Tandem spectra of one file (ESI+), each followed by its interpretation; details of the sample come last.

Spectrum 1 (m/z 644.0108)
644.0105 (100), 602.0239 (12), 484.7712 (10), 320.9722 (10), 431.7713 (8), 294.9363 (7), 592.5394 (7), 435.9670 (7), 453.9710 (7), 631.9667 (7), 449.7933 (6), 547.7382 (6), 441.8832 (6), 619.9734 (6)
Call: Reads as inorganic or metal-containing ion. Retention time: 12.8 min.

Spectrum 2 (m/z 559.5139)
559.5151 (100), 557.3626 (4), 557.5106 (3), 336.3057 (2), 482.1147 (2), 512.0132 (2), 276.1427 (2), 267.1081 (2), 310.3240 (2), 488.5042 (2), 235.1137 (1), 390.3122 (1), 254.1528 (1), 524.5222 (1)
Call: Composition C34H68N2NaO2+; not identified further. This ion alone may not settle the call. Retention time: 13.5 min.

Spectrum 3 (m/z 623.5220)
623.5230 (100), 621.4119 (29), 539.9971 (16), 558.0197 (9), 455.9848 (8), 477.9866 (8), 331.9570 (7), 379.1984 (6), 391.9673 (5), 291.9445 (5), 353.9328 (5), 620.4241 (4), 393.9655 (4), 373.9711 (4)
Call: Reads as inorganic or metal-containing ion. Retention time: 11.5 min.

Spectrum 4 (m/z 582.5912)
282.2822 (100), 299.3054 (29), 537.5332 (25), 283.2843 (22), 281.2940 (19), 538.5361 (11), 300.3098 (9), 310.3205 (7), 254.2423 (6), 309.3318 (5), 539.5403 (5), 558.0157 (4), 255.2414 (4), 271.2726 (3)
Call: Tentative composition C36H76N3O2+. Much of the strong signal is not assigned to this ion. Retention time: 13.5 min.

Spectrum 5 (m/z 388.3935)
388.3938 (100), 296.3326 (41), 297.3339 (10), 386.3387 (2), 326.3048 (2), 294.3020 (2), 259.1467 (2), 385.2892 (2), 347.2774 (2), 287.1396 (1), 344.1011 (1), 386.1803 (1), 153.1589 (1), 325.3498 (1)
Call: Tentatively N-Benzyldimethylstearyl ammonium, CCCCCCCCCCCCCCCCCC[N+](C)(C)Cc1ccccc1 or a related isomer (C27H50N, [M]+). Retention time: 8.5 min.

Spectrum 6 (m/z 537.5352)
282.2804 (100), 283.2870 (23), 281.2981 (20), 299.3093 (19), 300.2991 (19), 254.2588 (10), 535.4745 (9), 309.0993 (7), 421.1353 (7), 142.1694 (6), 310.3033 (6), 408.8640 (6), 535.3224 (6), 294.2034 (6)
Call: Tentative composition C34H69N2O2+. Retention time: 12.0 min.

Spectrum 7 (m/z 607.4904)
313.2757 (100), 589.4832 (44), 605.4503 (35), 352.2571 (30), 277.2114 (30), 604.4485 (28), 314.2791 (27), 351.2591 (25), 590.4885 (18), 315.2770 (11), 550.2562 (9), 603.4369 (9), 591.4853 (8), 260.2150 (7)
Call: Tentative composition C37H67O6+. Retention time: 7.9 min.

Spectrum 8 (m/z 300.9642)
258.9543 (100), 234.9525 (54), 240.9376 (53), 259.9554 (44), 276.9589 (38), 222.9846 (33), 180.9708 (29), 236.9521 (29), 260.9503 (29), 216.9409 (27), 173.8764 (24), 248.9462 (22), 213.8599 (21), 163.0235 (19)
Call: Reads as inorganic or metal-containing ion. Retention time: 14.5 min.

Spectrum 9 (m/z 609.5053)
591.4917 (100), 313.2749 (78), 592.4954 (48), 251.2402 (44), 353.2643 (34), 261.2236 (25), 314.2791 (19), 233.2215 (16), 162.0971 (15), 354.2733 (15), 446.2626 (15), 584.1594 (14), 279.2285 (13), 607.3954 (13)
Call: Tentative composition C37H69O6+. Retention time: 10.0 min.

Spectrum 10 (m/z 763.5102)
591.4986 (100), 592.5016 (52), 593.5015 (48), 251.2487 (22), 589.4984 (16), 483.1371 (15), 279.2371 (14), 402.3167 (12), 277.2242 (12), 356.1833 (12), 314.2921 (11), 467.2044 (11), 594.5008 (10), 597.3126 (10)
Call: Composition C40H76O11P+; not identified further. A better scan would help confirm this. Retention time: 13.3 min.

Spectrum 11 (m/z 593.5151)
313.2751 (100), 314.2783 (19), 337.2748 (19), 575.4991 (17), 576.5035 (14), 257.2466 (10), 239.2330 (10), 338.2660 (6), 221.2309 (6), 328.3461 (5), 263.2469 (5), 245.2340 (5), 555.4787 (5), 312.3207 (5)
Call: Composition C37H69O5+; not identified further. Retention time: 9.4 min.

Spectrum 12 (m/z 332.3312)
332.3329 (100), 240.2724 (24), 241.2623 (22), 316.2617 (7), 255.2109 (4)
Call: Tentative composition C23H42N+. Retention time: 11.1 min.

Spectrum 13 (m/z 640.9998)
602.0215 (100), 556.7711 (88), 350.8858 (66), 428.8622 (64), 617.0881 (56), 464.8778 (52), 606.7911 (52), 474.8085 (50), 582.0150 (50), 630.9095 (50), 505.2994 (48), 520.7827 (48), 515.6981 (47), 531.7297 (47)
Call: Reads as inorganic or metal-containing ion. Retention time: 12.7 min.

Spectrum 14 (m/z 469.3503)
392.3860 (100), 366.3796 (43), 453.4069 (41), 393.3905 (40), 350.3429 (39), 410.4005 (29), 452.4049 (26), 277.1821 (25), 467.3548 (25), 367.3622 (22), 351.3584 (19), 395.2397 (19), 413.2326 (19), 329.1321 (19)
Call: Composition C27H49O6+; not identified further. This ion alone may not settle the call. Much of the strong signal is not assigned to this ion. Retention time: 6.8 min.

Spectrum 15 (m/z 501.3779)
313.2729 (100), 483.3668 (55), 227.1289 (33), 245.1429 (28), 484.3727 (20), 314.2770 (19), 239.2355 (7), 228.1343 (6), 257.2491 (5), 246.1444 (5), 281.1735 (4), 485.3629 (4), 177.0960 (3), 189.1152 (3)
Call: Tentative composition C28H53O7+. Retention time: 7.0 min.
Peaks: 483.3668 C28H51O6+ (loss of H2O); 313.2729 C19H37O3+ (loss of C9H16O4)

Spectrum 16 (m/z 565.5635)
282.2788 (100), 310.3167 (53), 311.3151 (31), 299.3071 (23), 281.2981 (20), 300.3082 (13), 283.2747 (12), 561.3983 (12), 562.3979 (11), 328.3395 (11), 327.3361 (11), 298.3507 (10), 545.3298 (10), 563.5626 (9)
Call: Tentative composition C36H73N2O2+. This ion alone may not settle the call. Much of the strong signal is not assigned to this ion. Retention time: 13.5 min.

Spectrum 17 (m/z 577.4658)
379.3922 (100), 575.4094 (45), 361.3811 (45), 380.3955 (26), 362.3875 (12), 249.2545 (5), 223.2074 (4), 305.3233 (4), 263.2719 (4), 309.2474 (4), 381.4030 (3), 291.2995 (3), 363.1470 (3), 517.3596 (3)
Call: Tentative composition C32H65O8+. Retention time: 7.0 min.

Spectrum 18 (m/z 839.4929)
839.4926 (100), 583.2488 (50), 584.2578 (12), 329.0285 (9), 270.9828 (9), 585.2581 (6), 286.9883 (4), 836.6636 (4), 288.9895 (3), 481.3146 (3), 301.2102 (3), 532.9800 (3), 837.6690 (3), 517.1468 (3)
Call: Tentative composition C46H72NaO12+. Retention time: 11.4 min.

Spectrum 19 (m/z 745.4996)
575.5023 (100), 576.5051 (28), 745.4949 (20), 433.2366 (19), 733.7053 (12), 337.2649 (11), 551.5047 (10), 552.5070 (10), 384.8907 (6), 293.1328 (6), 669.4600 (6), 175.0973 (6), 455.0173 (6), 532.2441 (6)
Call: Tentative composition C40H74O10P+. Class: Glycerophospholipids. Retention time: 14.0 min.
Candidates for C40H73O10P [M+H]+, with the chance of each: CCCCCC=CCC=CCCCCCCCC(=O)OC(COC(=O)CCCCCCCCCCCCCCC)COP(=O)(O)OCC(=O)CO: 0.30; not listed: 0.70
Peaks: 745.4949 precursor; 575.5023 C37H67O4+ (loss of C3H7O6P); 551.5047 C35H67O4+ (loss of C5H7O6P); 293.1328 C23H17+; 175.0973 C8H15O4+

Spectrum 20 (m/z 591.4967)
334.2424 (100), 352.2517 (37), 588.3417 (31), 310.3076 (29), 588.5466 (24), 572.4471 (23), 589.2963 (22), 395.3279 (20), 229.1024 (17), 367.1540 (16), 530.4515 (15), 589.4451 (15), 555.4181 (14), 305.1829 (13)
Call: Composition C35H68NaO5+; not identified further. This ion alone may not settle the call. Much of the strong signal is not assigned to this ion. Retention time: 13.4 min.

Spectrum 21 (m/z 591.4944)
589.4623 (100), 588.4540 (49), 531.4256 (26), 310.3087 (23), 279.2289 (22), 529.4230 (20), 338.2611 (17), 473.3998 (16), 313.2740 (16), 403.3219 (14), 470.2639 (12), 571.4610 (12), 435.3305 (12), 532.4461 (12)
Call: Tentative composition C37H67O5+. This ion alone may not settle the call. Much of the strong signal is not assigned to this ion. Retention time: 8.7 min.

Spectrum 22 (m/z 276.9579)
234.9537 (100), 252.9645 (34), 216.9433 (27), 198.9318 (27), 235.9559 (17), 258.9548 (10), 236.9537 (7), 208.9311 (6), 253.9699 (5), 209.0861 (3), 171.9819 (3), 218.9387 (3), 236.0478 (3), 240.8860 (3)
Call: Reads as inorganic or metal-containing ion. Retention time: 14.5 min.

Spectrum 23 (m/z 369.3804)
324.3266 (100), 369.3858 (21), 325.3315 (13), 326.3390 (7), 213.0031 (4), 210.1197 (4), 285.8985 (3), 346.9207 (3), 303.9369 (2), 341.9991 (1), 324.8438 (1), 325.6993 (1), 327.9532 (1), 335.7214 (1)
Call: Tentative composition C23H49N2O+. Retention time: 14.0 min.
Candidates for C23H48N2O [M+H]+, with the chance of each: Stearamidopropyl dimethylamine, CCCCCCCCCCCCCCCCCC(=O)NCCCN(C)C: 0.12; N-[3-(dimethylamino)propyl]-16-methylheptadecanamide, CC(C)CCCCCCCCCCCCCCC(=O)NCCCN(C)C: 0.09; not listed: 0.79
Peaks: 369.3858 precursor; 324.3266 C21H42NO+ (loss of C2H7N)

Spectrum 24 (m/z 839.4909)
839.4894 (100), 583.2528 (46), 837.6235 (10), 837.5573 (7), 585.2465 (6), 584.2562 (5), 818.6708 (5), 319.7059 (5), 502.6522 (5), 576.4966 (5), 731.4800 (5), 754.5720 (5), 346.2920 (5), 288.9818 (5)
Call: Tentative composition C46H72NaO12+. Retention time: 10.9 min.

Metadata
Species: Cyanobacteria
Acquired on: microTOF LC
Preparation in this study: Crude extracts and 75% and 100% MeOH fractions after C8 chromatography; analysed by LC-MS on a microTOF LC instrument.
Study design: Extracts of freshwater cyanobacteria strains from a culture collection were profiled by LC-MS. Crude extracts and selected fractions (75% and 100% MeOH) after C8 chromatography were analysed. No explicit comparison is designed.
Method: microTOF LC
Material: culture extract
Setting: freshwater
Study: Freshwater Cyanobacteria Crudes and Fractions University of Hawaii at Manoa
Tags: Freshwater Cyanobacteria
Repository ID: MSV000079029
